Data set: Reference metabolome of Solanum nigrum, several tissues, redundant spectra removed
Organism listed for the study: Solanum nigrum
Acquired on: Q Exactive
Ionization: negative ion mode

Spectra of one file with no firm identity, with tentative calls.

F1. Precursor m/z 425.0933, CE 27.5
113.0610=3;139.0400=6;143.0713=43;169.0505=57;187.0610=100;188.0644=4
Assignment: By mass alone: 143.0713 C7H11O3-, 139.0400 C7H7O3-.

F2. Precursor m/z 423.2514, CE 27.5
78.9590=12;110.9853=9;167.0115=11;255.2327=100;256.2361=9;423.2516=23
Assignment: [M-H]- of C20H41O7P; a weak lead is CCCCCCCCCCCCCCCC(=O)OCC(O)COP(=O)(O)OC or something close to it.
Candidates for C20H41O7P [M-H]-, with the chance of each: CCCCCCCCCCCCCCCC(=O)OCC(O)COP(=O)(O)OC (56%); CCCCCCCCCCCCCCCC(=O)OC(CO)COP(=O)(O)OC (in silico) (4%); (2-methoxy-3-phosphonooxypropyl) hexadecanoate, CCCCCCCCCCCCCCCC(=O)OCC(COP(=O)(O)O)OC (4%); none of these (36%)
Assigned peaks: 78.9590 = O3P-; 110.9853 = CH4O4P-; 167.0115 = C4H8O5P-; 255.2327 = C16H31O2-; 423.2516 = C20H40O7P- precursor

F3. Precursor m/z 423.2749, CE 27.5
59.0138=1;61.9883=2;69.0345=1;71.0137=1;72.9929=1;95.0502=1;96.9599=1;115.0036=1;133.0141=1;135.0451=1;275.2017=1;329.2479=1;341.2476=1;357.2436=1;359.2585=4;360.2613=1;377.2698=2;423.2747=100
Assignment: Ion formula C24H39O6-; adduct and structure open. Class: Steroids and steroid derivatives.
Assigned peaks: 59.0138 = C2H3O2-; 69.0345 = C4H5O-; 71.0137 = C3H3O2-; 72.9929 = C2HO3-; 95.0502 = C6H7O-; 115.0036 = C4H3O4-; 133.0141 = C4H5O5-; 135.0451 = C8H7O2-; 275.2017 = C18H27O2-; 357.2436 = C23H33O3-; 377.2698 = C23H37O4-; 423.2747 = C24H39O6- precursor

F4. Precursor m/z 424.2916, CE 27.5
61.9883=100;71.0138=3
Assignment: Tentative formulas, best first: C20H42NO8-, score 0.89.

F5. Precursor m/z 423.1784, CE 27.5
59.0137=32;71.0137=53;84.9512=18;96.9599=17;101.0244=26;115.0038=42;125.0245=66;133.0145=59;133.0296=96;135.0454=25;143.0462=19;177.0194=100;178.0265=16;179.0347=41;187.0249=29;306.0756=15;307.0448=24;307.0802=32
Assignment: By mass alone: 143.0462 C5H7N2O3-, 125.0245 C6H5O3-, 115.0038 C4H3O4-, 101.0244 C4H5O3-, 71.0137 C3H3O2-, 59.0137 C2H3O2-.

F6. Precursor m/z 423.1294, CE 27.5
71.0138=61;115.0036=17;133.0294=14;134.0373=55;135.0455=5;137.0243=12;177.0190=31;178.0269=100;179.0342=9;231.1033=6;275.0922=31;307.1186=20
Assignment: Likely formula C20H24O10 ([M-H]-, ion C20H23O10-).
Assigned peaks: 71.0138 = C3H3O2-; 115.0036 = C4H3O4-; 133.0294 = C8H5O2-; 134.0373 = C8H6O2-•; 135.0455 = C8H7O2-; 137.0243 = C7H5O3-; 177.0190 = C9H5O4-; 178.0269 = C9H6O4-•; 231.1033 = C14H15O3-; 307.1186 = C16H19O6-

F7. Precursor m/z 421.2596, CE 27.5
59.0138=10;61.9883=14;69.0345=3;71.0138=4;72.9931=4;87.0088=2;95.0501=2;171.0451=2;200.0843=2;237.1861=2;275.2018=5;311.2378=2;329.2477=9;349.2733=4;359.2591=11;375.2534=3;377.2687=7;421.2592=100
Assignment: Ion formula C24H37O6-; adduct and structure open.
Assigned peaks: 59.0138 = C2H3O2-; 69.0345 = C4H5O-; 71.0138 = C3H3O2-; 72.9931 = C2HO3-; 87.0088 = C3H3O3-; 95.0501 = C6H7O-; 171.0451 = C11H7O2-; 200.0843 = C13H12O2-•; 237.1861 = C15H25O2-; 275.2018 = C18H27O2-; 359.2591 = C23H35O3-; 421.2592 = C24H37O6- precursor

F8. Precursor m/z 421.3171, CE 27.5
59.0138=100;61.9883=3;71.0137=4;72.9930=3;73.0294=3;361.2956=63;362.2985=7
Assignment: Best ion formula, uncertain: C22H45O7-.
Assigned peaks: 59.0138 = C2H3O2-

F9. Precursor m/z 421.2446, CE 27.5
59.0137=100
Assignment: Best ion formula, uncertain: C20H37O9-.
Assigned peaks: 59.0137 = C2H3O2-

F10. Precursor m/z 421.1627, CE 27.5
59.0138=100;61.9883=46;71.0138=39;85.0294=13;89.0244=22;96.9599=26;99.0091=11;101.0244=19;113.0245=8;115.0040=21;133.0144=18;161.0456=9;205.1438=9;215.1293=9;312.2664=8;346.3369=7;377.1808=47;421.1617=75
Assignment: By mass alone: 115.0040 C4H3O4-, 113.0245 C5H5O3-, 101.0244 C4H5O3-, 99.0091 C4H3O3-, 89.0244 C3H5O3-, 85.0294 C4H5O2-, 71.0138 C3H3O2-, 59.0138 C2H3O2-. Often a marker: 89.0244 (lactate); isomers are possible.

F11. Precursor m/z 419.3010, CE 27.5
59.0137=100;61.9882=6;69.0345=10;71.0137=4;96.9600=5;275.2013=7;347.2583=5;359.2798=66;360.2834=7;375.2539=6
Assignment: Neutral losses: C2H4O2 to 359.2798. By mass alone: 69.0345 C4H5O-, 59.0137 C2H3O2-.

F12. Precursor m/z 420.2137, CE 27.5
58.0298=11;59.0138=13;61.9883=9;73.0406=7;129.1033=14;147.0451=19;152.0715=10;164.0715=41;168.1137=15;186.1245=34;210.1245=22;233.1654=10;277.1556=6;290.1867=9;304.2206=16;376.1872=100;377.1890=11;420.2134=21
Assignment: Likely formula C21H31N3O6 ([M-H]-, ion C21H30N3O6-).
Candidates for C21H31N3O6 [M-H]-, with the chance of each: CC(=O)NC(C(=O)NC(CC(C)C)C(=O)NC(Cc1ccccc1)C(=O)O)C(C)O (in silico) (11%); CCC(C)C(NC(=O)C(NC(C)=O)C(C)O)C(=O)NC(Cc1ccccc1)C(=O)O (in silico) (5%); none of these (84%)
Assigned peaks: 58.0298 = C2H4NO-; 59.0138 = C2H3O2-; 73.0406 = C2H5N2O-; 129.1033 = C6H13N2O-; 147.0451 = C9H7O2-; 152.0715 = C8H10NO2-; 164.0715 = C9H10NO2-; 168.1137 = C8H14N3O-; 186.1245 = C8H16N3O2-; 210.1245 = C10H16N3O2-; 277.1556 = C15H21N2O3-; 420.2134 = C21H30N3O6- precursor

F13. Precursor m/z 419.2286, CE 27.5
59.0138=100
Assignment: Best ion formula, uncertain: C20H35O9-.
Assigned peaks: 59.0138 = C2H3O2-

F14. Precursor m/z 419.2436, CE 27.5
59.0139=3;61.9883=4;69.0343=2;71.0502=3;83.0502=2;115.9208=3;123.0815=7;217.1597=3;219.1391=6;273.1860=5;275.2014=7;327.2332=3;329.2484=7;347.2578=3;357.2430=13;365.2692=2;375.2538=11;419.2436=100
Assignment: Ion formula C24H35O6-; adduct and structure open.

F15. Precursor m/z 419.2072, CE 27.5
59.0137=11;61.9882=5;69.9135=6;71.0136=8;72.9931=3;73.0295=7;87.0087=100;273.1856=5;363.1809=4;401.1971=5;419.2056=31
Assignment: Likely formula C23H32O7 ([M-H]-, ion C23H31O7-).
Candidates for C23H32O7 [M-H]-, with the chance of each: CC(=CC(C)Cc1ccccc1)CCCCCC(C(=O)O)C(O)(CC(=O)O)C(=O)O (6%); CC(=O)OC1CCC(C)=CC2OC(=O)C3(C)OC23C(O)C2C3(CCC(C)C12C)CO3 (4%); COC1CC2C=CC3C4OC2(C(C)=CC(C)C(C(C)O)OC1=O)C3C(O)C(C)C4=O (4%); none of these (86%)
Assigned peaks: 59.0137 = C2H3O2-; 71.0136 = C3H3O2-; 73.0295 = C3H5O2-; 87.0087 = C3H3O3-; 401.1971 = C23H29O6-; 419.2056 = C23H31O7- precursor
